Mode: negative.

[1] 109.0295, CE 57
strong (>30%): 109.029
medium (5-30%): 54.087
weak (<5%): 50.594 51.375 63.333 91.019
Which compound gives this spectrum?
The ion is C6H5O2-. This scan alone may not settle the call. RT 1.0 min.

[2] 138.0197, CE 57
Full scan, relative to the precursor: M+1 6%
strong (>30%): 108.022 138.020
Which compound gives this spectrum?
The ion is C6H4NO3-. This scan alone may not settle the call. RT 1.1 min.

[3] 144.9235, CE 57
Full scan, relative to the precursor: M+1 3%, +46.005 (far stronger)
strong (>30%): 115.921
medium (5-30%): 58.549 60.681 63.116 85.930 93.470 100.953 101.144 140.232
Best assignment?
Likely inorganic or metal-containing ion. RT 1.0 min.

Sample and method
Organism listed for the study: Eggerthella lenta
MS platform: Thermo Q Exactive HF hybrid Orbitrap
Run details: sample: HR_c_TP3i_2; time point: TP3; arg group: HR
Project: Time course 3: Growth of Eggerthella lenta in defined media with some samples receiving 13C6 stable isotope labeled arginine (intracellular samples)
